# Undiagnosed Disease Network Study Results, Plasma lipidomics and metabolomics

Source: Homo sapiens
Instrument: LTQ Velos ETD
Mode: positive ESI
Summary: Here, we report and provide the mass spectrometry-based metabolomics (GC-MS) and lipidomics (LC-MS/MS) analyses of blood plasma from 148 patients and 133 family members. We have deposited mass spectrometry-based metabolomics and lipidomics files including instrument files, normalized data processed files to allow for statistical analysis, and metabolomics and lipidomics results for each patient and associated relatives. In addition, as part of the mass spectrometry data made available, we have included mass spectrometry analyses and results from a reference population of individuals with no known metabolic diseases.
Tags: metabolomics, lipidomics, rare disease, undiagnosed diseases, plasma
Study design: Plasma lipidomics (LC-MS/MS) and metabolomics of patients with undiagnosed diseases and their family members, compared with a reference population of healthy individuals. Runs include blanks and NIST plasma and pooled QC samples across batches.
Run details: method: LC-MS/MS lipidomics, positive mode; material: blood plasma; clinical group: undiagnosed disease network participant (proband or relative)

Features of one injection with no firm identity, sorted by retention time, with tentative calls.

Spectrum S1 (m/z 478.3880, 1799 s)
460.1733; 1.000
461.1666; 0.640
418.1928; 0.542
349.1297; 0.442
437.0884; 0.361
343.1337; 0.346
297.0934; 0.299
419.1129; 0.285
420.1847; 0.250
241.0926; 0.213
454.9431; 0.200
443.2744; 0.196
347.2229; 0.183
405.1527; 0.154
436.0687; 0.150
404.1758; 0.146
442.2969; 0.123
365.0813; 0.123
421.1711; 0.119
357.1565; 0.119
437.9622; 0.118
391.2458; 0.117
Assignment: Ion formula probably C29H52NO4+. Some main peaks are unassigned, so the spectrum may be mixed.

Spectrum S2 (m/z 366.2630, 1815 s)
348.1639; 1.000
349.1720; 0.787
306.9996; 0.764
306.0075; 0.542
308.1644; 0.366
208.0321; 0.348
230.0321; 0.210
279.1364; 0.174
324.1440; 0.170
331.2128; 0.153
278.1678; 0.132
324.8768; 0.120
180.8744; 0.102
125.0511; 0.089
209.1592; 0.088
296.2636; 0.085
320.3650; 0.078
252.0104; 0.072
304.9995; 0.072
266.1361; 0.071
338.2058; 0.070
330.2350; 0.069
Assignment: Ion formula probably C21H36NO4+. Some main peaks are unassigned, so the spectrum may be mixed.

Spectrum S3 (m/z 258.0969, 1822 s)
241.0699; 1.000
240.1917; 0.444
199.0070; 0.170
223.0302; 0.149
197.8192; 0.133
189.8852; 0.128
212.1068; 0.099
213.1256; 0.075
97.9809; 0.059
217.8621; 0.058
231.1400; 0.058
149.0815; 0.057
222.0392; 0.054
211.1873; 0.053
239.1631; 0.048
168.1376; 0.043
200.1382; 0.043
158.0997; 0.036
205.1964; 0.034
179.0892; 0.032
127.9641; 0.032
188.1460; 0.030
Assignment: Ion formula probably C11H16NO6+. Some main peaks are unassigned, so the spectrum may be mixed.

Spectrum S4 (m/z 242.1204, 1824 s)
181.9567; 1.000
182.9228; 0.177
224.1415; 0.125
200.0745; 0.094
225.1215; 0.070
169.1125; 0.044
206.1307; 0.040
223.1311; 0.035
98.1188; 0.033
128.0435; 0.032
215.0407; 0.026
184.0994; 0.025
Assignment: Ion formula probably C12H20NO2S+. This scan alone may not settle the call. Some main peaks are unassigned, so the spectrum may be mixed.

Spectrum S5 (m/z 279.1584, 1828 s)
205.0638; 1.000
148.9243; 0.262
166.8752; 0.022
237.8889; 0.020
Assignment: Composition C16H23O4+; not identified further. This scan alone may not settle the call. Some main peaks are unassigned, so the spectrum may be mixed.

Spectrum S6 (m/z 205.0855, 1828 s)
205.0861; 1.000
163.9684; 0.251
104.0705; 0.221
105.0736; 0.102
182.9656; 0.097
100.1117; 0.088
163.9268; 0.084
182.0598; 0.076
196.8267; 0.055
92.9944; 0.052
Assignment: Ion formula probably C12H13O3+. This scan alone may not settle the call.

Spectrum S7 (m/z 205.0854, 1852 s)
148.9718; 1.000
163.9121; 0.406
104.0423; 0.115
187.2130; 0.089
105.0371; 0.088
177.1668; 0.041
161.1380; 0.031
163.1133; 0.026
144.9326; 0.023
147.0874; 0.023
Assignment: Ion formula probably C12H13O3+. This scan alone may not settle the call. Some main peaks are unassigned, so the spectrum may be mixed.

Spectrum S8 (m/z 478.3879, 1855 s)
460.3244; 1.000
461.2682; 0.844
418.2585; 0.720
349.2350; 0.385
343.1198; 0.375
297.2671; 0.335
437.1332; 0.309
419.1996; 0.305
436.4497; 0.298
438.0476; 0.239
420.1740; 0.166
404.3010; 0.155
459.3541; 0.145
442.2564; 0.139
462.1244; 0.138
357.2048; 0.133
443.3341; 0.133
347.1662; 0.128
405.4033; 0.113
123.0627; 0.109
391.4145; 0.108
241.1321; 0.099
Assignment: Ion formula probably C29H52NO4+. Some main peaks are unassigned, so the spectrum may be mixed.
